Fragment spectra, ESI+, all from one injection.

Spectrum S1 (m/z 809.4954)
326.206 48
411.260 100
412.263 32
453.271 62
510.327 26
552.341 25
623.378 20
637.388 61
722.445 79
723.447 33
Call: Ion formula probably C44H74O11P+. This ion alone may not settle the call. Elutes at 437 s.

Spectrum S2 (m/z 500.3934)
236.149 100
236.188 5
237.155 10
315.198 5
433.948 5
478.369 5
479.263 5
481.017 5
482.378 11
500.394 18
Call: Ion C28H54NO6+, likely [M+H]+ of C28H53NO6; structure open. (p = 0.74). Elutes at 420 s.
Assigned peaks: 236.149: C10H22NO5+; 500.394: C28H54NO6+ (precursor)

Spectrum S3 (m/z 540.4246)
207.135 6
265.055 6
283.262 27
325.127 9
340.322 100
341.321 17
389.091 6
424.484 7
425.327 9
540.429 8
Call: Ion formula probably C31H58NO6+. (p = 0.82). Elutes at 458 s.
Assigned peaks: 283.262: C18H35O2+; 340.322: C21H42NO2+; 425.327: C25H45O5+; 540.429: C31H58NO6+ (precursor)

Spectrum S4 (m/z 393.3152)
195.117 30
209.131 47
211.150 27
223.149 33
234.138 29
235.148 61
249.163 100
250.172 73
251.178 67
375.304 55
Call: Ion formula probably C28H41O+. (p = 0.86). Elutes at 525 s.
Assigned peaks: 195.117: C15H15+; 223.149: C17H19+; 235.148: C18H19+; 249.163: C19H21+; 250.172: C19H22+•; 375.304: C28H39+ (H2O lost)

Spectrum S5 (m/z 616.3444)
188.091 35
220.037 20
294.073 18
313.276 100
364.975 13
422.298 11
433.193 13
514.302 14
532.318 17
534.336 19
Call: Ion formula probably C27H55NO12P+. (p = 0.54). Elutes at 382 s.
Possible structures for C27H54NO12P [M+H]+ (probability): CCCCCCCCCCCCCCCC(=O)OC(CO)COP(=O)(O)OCCNCC1(O)OCC(O)C(O)C1O, p=9%; CCCCCCCCCCCCCCCC(=O)OCC(O)COP(=O)(O)OCCNCC1(O)OCC(O)C(O)C1O, p=6%; none of these, p=85%
Assigned peaks: 188.091: C8H14NO4+; 220.037: C7H11NO5P+; 294.073: C10H17NO7P+; 313.276: C22H35N+•; 514.302: C26H44NO9+

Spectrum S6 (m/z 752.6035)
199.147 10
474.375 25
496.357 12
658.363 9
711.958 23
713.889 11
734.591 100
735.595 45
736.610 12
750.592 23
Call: Ion formula probably C44H82NO8+. Elutes at 401 s.

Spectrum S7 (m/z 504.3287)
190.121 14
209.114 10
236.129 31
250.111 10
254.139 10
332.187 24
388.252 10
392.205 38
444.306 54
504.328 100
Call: Ion formula C27H47NNaO6+; adduct and structure open. A better scan would help confirm this. Elutes at 503 s.

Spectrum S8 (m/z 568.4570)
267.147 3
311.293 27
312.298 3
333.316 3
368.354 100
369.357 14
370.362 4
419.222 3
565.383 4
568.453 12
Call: Ion C33H62NO6+, likely [M+H]+ of C33H61NO6; structure open. A better scan would help confirm this. (p = 0.79). Elutes at 488 s.
Possible structures for C33H61NO6 [M+H]+ (probability): CCCCCCCCCCCCCCCCCC(=O)OCCN1C(C)(C)CC(OC(=O)CCC(=O)O)CC1(C)C (in silico), p=15%; none of these, p=85%
Assigned peaks: 311.293: C20H39O2+; 368.354: C23H46NO2+; 568.453: C33H62NO6+ (precursor)

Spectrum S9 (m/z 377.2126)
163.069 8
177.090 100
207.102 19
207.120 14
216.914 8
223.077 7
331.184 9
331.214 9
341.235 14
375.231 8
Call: Likely COCN(CO)c1nc(N(COC)COC)nc(N(COC)COC)n1 (C14H28N6O6, [M+H]+). A better scan would help confirm this. (p = 0.86). Elutes at 265 s.
Possible structures for C14H28N6O6 [M+H]+ (probability): COCN(CO)c1nc(N(COC)COC)nc(N(COC)COC)n1, p=86%; none of these, p=14%
Assigned peaks: 177.090: C9H11N3O+•

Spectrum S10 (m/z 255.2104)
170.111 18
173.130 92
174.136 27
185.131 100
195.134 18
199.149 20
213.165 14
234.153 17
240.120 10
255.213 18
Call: Ion formula probably C19H27+. May be an in-source fragment. Elutes at 434 s.

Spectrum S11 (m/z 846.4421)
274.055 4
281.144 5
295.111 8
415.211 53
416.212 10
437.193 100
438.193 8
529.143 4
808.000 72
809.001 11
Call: Ion formula probably C48H64NO12+. This ion alone may not settle the call. Elutes at 350 s.

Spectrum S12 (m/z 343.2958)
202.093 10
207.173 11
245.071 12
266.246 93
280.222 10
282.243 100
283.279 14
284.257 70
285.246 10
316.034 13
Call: Ion formula probably C19H39N2O3+. Elutes at 299 s.

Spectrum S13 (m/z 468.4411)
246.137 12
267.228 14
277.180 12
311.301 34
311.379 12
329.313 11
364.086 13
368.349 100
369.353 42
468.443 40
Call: Ion formula probably C29H58NO3+. Elutes at 487 s.

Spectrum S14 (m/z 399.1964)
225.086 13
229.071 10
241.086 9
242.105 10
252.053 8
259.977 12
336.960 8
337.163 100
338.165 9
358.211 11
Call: Ion formula C14H28N6NaO6+; adduct and structure open. This ion alone may not settle the call. Elutes at 234 s.

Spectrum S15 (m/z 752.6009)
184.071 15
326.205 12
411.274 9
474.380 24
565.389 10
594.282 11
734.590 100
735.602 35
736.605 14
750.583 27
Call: Ion formula probably C44H82NO8+. (p = 0.57). Elutes at 403 s.
Assigned peaks: 411.274: C23H39O6+; 474.380: C26H52NO6+; 734.590: C44H80NO7+ (H2O lost); 735.602: C44H81NO7+•

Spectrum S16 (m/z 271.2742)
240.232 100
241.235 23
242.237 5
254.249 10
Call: Tentatively N-[3-(methylamino)propyl]dodecanamide, CCCCCCCCCCCC(=O)NCCCNC or a related isomer (C16H34N2O, [M+H]+). A better scan would help confirm this. (p = 0.61). Elutes at 314 s.
Possible structures for C16H34N2O [M+H]+ (probability): N-[3-(methylamino)propyl]dodecanamide, CCCCCCCCCCCC(=O)NCCCNC, p=61%; none of these, p=39%
Assigned peaks: 240.232: C15H30NO+ (CH5N lost)

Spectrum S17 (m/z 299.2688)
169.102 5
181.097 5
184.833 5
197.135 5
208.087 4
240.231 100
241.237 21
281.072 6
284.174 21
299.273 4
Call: Ion formula probably C17H35N2O2+. This ion alone may not settle the call. Elutes at 329 s.

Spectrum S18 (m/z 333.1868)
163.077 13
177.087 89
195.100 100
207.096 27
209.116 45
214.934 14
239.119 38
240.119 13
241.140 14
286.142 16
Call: Ion formula probably C12H25N6O5+. (p = 0.59). Elutes at 204 s.
Possible structures for C12H24N6O5 [M+H]+ (probability): COCNc1nc(N(CO)COC)nc(N(COC)COC)n1, p=14%; COCN(C)c1nc(N(CO)COC)nc(N(CO)COC)n1, p=8%; CCN(CO)c1nc(N(CO)COC)nc(N(CO)COC)n1, p=5%; COCN(COC)c1nc(NCO)nc(N(COC)COC)n1, p=4%; none of these, p=69%
Assigned peaks: 177.087: C6H13N2O4+; 195.100: C9H13N3O2+•; 209.116: C10H15N3O2+•; 241.140: C9H17N6O2+ (C3H8O3 lost)

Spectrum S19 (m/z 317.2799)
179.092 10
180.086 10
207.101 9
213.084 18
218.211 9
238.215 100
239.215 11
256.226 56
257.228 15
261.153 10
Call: Ion formula probably C17H37N2O3+. (p = 0.54). Elutes at 270 s.
Assigned peaks: 218.211: C12H28NO2+ (C5H9NO lost); 238.215: C15H28NO+ (C2H9NO2 lost); 256.226: C15H30NO2+ (C2H7NO lost)

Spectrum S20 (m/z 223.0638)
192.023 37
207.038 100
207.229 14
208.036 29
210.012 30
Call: Likely siloxane background ion. A better scan would help confirm this. (p = 0.93). Elutes at 298 s.

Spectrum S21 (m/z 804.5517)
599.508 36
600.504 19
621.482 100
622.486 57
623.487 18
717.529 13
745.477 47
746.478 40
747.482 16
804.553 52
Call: Tentatively the lipid PC 36:4 (C44H80NO8P, [M+Na]+). (p = 0.53). Elutes at 489 s.
Assigned peaks: 599.508: C42H65NO+•; 745.477: C41H71NaO8P+ (C3H9N lost); 804.553: C44H80NNaO8P+ (precursor)

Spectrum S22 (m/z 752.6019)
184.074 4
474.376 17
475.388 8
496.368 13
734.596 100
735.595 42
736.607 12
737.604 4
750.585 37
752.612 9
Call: Ion formula probably C44H82NO8+. This spectrum alone may not be enough to confirm it. Elutes at 437 s.

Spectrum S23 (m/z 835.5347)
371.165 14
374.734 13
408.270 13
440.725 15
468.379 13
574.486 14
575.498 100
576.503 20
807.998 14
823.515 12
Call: Ion formula probably C43H80O13P+. A better scan would help confirm this. Elutes at 402 s.

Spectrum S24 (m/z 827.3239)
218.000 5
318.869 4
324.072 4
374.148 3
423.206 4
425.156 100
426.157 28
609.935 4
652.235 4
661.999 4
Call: Ion formula probably C44H52NaO14+. (p = 0.73). Elutes at 311 s.
Assigned peaks: 425.156: C22H26NaO7+

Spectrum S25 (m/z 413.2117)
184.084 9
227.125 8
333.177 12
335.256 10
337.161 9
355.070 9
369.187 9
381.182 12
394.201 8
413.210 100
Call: Ion formula C15H30N6NaO6+; adduct and structure open. This ion alone may not settle the call. Elutes at 267 s.

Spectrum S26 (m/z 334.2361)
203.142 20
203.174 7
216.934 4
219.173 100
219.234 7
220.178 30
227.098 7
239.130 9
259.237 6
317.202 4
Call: Ion formula probably C20H32NO3+. A better scan would help confirm this. (p = 0.80). Elutes at 272 s.
Assigned peaks: 203.142: C14H19O+; 219.173: C15H23O+

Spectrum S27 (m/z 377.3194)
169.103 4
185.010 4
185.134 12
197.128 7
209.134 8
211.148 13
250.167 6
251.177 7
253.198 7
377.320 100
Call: Ion formula probably C28H41+. A better scan would help confirm this. Elutes at 529 s.

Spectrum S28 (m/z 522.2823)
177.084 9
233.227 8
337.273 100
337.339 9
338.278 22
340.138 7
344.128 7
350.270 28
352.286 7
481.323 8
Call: Probably LPS 18:2, C24H44NO9P, as [M+H]+. (p = 0.74). Elutes at 370 s.
Assigned peaks: 233.227: C17H29+; 337.273: C21H37O3+; 350.270: C21H36NO3+

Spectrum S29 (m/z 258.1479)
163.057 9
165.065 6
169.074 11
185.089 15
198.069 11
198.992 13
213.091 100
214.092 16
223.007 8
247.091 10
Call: Precursor loses C2H7N to 213.091. Tentative formulas, best first: C16H20NO2+ (24% of fragment height). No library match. Elutes at 185 s.

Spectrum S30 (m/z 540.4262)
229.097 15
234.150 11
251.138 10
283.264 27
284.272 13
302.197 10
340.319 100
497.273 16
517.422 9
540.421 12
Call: Ion formula probably C31H58NO6+. Elutes at 457 s.

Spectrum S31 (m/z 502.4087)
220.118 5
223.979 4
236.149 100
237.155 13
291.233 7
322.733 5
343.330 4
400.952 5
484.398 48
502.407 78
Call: Ion formula probably C28H56NO6+. (p = 0.88). Elutes at 456 s.
Assigned peaks: 220.118: C9H18NO5+; 236.149: C10H22NO5+; 484.398: C28H54NO5+ (H2O lost); 502.407: C28H56NO6+ (precursor)

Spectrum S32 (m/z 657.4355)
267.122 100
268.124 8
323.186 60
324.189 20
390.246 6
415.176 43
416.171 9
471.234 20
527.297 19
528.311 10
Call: Tentatively CC(C)(C)c1cc(CCC(=O)OCC(CO)(CO)COC(=O)CCc2cc(C(C)(C)C)c(O)c(C(C)(C)C)c2)cc(C(C)(C)C)c1O (C39H60O8, [M+H]+). A better scan would help confirm this. (p = 0.52). Elutes at 493 s.
Possible structures for C39H60O8 [M+H]+ (probability): CC(C)(C)c1cc(CCC(=O)OCC(CO)(CO)COC(=O)CCc2cc(C(C)(C)C)c(O)c(C(C)(C)C)c2)cc(C(C)(C)C)c1O, p=52%; none of these, p=48%
Assigned peaks: 267.122: C14H19O5+; 323.186: C18H27O5+; 415.176: C23H27O7+

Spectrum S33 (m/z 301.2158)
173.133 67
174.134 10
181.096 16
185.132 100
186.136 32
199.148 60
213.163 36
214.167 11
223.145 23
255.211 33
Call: Ion formula C20H29O2+; adduct and structure open. A better scan would help confirm this. (p = 0.97). Elutes at 433 s.
Possible structures for C20H28O2 [M+H]+ (probability): dehydroabietic acid, CC(C)c1ccc2c(c1)CCC1C(C)(C(=O)O)CCCC21C, p=9%; CC(C)c1ccc2c(c1)CCC1C(C)(OC=O)CCCC21C, p=5%; C=C1CC2C1CC=C1C2CCC2C(C)(C(=O)O)CCCC12C, p=3%; none of these, p=83%
Assigned peaks: 173.133: C13H17+; 185.132: C14H17+; 199.148: C15H19+; 213.163: C16H21+ (C4H8O2 lost); 255.211: C19H27+ (CH2O2 lost)

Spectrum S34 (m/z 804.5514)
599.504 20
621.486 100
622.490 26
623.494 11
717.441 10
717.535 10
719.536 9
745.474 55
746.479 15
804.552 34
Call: Tentatively the lipid PC 36:4 (C44H80NO8P, [M+Na]+). (p = 0.53). Elutes at 488 s.
Assigned peaks: 599.504: C39H67O4+; 745.474: C41H71NaO8P+ (C3H9N lost); 804.552: C44H80NNaO8P+ (precursor)

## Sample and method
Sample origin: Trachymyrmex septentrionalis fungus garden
Mass spectrometer: maXis
Material: fungus garden
Method: C18 reversed phase, ESI, maXis Q-TOF
Extract: dichloromethane/methanol
Study: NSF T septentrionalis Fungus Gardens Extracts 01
